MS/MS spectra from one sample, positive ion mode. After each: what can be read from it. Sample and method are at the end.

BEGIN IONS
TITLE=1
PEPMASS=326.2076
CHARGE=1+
85.0286 81 C4H5O2+
134.0964 999 C9H12N+
135.0997 41
148.1120 367 C10H14N+
175.1232 90 C11H15N2+
176.1071 471 C11H14NO+
193.1340 72 C11H17N2O+
197.1284 131 C10H17N2O2+
211.1441 115 C11H19N2O2+
221.1289 164 C12H17N2O2+
239.1391 489 C12H19N2O3+ loss of C4H9NO
253.1545 392 C13H21N2O3+ loss of C3H7NO
263.1387 99 C14H19N2O3+ loss of C2H9NO
281.1493 490 C14H21N2O4+ loss of C2H7N
282.1516 43
END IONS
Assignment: Ion formula probably C16H28N3O4+. Estimated probability 0.59. Elutes at 3.3 min.

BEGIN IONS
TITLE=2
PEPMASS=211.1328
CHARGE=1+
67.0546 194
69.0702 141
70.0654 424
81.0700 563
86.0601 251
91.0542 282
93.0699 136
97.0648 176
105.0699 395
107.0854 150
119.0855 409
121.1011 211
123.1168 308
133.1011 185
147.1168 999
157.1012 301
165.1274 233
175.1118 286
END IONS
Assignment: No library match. No confident formula. Neutral losses: 2 H2O to 175.1118, CH2O2 to 165.1274, 3 H2O to 157.1012, CH2O2 + H2O to 147.1168. Fragments with one fitting formula: 165.1274 C11H17O+, 147.1168 C11H15+, 133.1011 C10H13+, 123.1168 C9H15+, 121.1011 C9H13+, 119.0855 C9H11+, 107.0854 C8H11+, 105.0699 C8H9+, 97.0648 C6H9O+, 93.0699 C7H9+, 91.0542 C7H7+, 81.0700 C6H9+, 69.0702 C5H9+, 67.0546 C5H7+. Commonly read as 91.0542 (benzyl or tropylium), though other structures fit. Elutes at 3.3 min.

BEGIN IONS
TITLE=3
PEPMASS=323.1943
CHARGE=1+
59.0496 364 C3H7O+
95.0856 50 C7H11+
103.0754 41 C5H11O2+
108.0808 728 C7H10N+
124.0757 51 C7H10NO+
131.0703 238 C6H11O3+
138.0914 100 C8H12NO+
150.0914 59 C9H12NO+
156.1020 76 C8H14NO2+
165.0912 42 C10H13O2+
166.0853 171 C9H12NO2+
168.1020 999 C9H14NO2+
169.1056 50
180.1019 643 C10H14NO2+
245.1647 113 C15H21N2O+ loss of C2H6O3
283.0849 47
301.0951 53
305.1852 159 C17H25N2O3+ loss of H2O
END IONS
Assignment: Ion formula probably C17H27N2O4+. Estimated probability 0.64. Elutes at 3.4 min.

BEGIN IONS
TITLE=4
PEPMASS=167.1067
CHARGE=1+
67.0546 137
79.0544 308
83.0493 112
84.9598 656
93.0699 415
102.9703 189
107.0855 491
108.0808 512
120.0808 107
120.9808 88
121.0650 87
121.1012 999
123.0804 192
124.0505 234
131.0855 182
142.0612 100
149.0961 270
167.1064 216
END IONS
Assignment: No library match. No confident formula. Neutral losses: H2O to 149.0961, 2 H2O to 131.0855, CH2O2 to 121.1012, C2H4O2 to 107.0855. Fragments with one fitting formula: 149.0961 C10H13O+, 124.0505 C5H6N3O+, 123.0804 C8H11O+, 121.1012 C9H13+, 121.0650 C8H9O+, 120.0808 C8H10N+, 108.0808 C7H10N+, 107.0855 C8H11+, 93.0699 C7H9+, 83.0493 C5H7O+, 79.0544 C6H7+, 67.0546 C5H7+. Elutes at 3.4 min.

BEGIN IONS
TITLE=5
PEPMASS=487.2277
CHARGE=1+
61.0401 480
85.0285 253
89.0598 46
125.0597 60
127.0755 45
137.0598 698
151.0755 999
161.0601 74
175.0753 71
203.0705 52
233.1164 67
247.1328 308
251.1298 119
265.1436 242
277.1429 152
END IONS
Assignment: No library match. Candidate ion formulas, none certain: C22H35N2O10+, score 0.61. Under C22H35N2O10+: fragments: 277.1429 C16H21O4+, 265.1436 C15H21O4+, 247.1328 C15H19O3+, 233.1164 C14H17O3+, 203.0705 C12H11O3+, 175.0753 C11H11O2+, 161.0601 C10H9O2+, 151.0755 C9H11O2+, 137.0598 C8H9O2+, 127.0755 C7H11O2+, 125.0597 C7H9O2+, 89.0598 C4H9O2+, 85.0285 C4H5O2+. Elutes at 3.4 min.

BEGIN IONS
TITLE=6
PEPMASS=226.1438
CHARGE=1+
57.0703 104 C4H9+
72.0811 65 C4H10N+
74.0967 51 C4H12N+
79.0544 142 C6H7+
81.0700 105 C6H9+
83.0493 30 C5H7O+
86.0237 207 C3H4NO2+
95.0491 71 C6H7O+
107.0491 234 C7H7O+
109.0648 92 C7H9O+
135.0440 671
142.0863 497 C7H12NO2+ loss of C5H8O
153.0545 69 C8H9O3+ loss of C4H11N
163.0025 51
166.1228 43 C10H16NO+ loss of C2H4O2
180.1382 40 C11H18NO+ loss of CH2O2
191.1067 29 C12H15O2+ loss of H2O + NH3
226.1439 999 C12H20NO3+ (precursor)
END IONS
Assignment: Ion formula C12H20NO3+; adduct and structure open. Estimated probability 0.99. Elutes at 3.4 min.

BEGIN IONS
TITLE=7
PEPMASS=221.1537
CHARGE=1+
81.0701 190 C6H9+
89.9635 168
93.0700 221 C7H9+
105.0335 999 C7H5O+
105.0699 243 C8H9+
107.0857 159 C8H11+
119.0854 370 C9H11+
132.9696 269
133.1013 167 C10H13+ loss of C4H8O2
149.9963 227
161.1326 689 C12H17+ loss of C2H4O2
175.1479 226 C13H19+ loss of CH2O2
176.1066 186
181.0723 307
185.1325 170 C14H17+ loss of 2 H2O
194.0927 511
203.1429 261 C14H19O+ loss of H2O
221.1526 370 C14H21O2+ (precursor)
END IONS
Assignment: Ion C14H21O2+, likely [M+H]+ of C14H20O2; structure open. Estimated probability 0.73. Elutes at 3.4 min.

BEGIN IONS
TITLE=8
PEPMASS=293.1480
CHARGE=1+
81.0700 608 C6H9+
83.0855 205 C6H11+
95.0855 870 C7H11+
97.0648 274 C6H9O+
105.0698 215 C8H9+
119.0855 351 C9H11+
133.1010 295 C10H13+
135.1167 189 C10H15+
137.1325 287 C10H17+
161.1324 999 C12H17+
162.1358 267
179.1431 469 C12H19O+
197.1535 300 C12H21O2+ loss of CHN2NaO2
215.1465 603
229.1252 635
257.1567 296
275.1670 582
276.1700 202
END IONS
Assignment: Ion C13H22N2NaO4+, likely [M+Na]+ of C13H22N2O4; structure open. This scan alone may not settle the call. Estimated probability 0.78. Elutes at 3.5 min.

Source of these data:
Species: Homo sapiens
Mass spectrometer: Q Exactive
Sample: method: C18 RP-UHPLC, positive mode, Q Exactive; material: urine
Study: IIN - Seed Urine Data
Accession: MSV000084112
